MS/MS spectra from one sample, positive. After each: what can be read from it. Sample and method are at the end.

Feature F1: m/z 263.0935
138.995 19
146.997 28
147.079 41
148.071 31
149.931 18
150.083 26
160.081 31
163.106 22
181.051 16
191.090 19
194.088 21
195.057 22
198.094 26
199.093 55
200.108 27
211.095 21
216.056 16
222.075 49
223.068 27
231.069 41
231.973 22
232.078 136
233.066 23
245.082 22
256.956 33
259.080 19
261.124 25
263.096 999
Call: Neutral losses: H2O to 245.082. Elutes at 2.0 min.

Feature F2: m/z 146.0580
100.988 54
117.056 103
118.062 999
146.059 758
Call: Composition C9H8NO+; not identified further. Elutes at 3.1 min.

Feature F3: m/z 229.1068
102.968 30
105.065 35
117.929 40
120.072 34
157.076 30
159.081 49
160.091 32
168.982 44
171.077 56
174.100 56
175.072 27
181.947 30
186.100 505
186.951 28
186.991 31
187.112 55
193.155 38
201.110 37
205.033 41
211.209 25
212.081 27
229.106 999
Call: Neutral losses: HNCO to 186.100. Low-mass fragments fit 157.076 C10H9N2+, 105.065 C3H9N2O2+. Elutes at 3.6 min.

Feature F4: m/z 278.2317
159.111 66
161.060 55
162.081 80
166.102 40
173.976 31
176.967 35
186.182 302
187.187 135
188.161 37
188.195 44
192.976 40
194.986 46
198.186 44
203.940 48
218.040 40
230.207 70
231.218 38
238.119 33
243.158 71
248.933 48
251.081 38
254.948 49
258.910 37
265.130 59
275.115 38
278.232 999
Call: Best ion formula, uncertain: C14H32NO4+. This scan alone may not settle the call. Elutes at 3.8 min.

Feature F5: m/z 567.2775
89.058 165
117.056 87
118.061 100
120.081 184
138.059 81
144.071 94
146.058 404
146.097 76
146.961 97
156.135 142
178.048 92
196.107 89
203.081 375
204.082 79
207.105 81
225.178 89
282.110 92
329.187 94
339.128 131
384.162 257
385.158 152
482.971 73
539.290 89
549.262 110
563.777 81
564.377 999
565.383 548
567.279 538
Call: Low-mass fragments fit 146.097 C10H12N+, 120.081 C8H10N+. Often a marker: 120.081 (phenylalanine immonium); isomers are possible. Elutes at 4.8 min.

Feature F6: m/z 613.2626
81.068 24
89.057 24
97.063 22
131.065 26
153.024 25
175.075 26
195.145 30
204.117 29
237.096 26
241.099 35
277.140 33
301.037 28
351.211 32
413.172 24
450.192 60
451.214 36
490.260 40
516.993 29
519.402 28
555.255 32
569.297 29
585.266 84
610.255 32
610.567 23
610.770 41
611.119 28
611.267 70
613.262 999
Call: Neutral losses: CO to 585.266. Elutes at 4.8 min.

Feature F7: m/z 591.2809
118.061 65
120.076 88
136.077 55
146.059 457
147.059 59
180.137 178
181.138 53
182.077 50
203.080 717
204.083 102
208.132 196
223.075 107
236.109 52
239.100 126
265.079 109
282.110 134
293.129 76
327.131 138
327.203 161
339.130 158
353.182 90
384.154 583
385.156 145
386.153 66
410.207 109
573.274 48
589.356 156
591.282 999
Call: Best ion formula, uncertain: C32H39N4O7+. Elutes at 4.9 min.
Assigned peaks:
- 118.061 C3H8N3O2+
- 120.076 C3H10N3O2+
- 180.137 C11H18NO+
- 182.077 C4H12N3O5+
- 208.132 C12H18NO2+
- 223.075 C15H11O2+
- 265.079 C7H13N4O7+
- 293.129 C18H17N2O2+
- 353.182 C16H25N4O5+
- 384.154 C20H22N3O5+
- 410.207 C23H28N3O4+ (C9H11NO3 lost)
- 591.282 C32H39N4O7+ (precursor)

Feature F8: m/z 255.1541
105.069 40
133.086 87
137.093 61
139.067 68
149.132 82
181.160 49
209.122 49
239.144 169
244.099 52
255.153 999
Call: Not annotated. Elutes at 4.9 min.

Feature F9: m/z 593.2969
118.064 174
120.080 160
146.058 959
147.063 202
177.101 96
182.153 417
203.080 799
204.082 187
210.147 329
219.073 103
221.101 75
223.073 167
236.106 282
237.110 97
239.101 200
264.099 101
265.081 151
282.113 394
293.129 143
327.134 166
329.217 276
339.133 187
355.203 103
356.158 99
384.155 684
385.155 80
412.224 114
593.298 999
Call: Best ion formula, uncertain: C32H41N4O7+. Elutes at 5.1 min.
Assigned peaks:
- 118.064 C8H8N+
- 120.080 C8H10N+
- 146.058 C7H6N4+•
- 182.153 C11H20NO+
- 210.147 C10H18N4O+•
- 221.101 C9H17O6+
- 223.073 C13H9N3O+•
- 236.106 C16H14NO+
- 239.101 C11H15N2O4+
- 265.081 C12H13N2O5+
- 282.113 C17H16NO3+
- 293.129 C18H17N2O2+
- 327.134 C18H19N2O4+
- 329.217 C15H29N4O4+
- 339.133 C19H19N2O4+
- 384.155 C20H22N3O5+
- 385.155 C24H21N2O3+
- 412.224 C23H30N3O4+ (C9H11NO3 lost)
- 593.298 C32H41N4O7+ (precursor)

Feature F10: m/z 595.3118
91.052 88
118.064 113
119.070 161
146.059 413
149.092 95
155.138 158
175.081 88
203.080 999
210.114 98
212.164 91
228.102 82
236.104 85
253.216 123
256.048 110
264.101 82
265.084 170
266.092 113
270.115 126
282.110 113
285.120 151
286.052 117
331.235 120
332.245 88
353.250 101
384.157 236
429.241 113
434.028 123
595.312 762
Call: Low-mass fragments fit 119.070 C5H11O3+, 118.064 C8H8N+. Elutes at 5.3 min.

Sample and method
Organism or sample type: Homo sapiens
Acquired on: maXis impact HD
Study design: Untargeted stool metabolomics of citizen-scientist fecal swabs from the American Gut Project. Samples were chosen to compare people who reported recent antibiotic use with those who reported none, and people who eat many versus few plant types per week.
Material: stool (fecal swab)
Method: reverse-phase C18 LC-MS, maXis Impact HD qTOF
Extract: 90% ethanol-water
Title: American Gut Phase 1 - Metabolomics
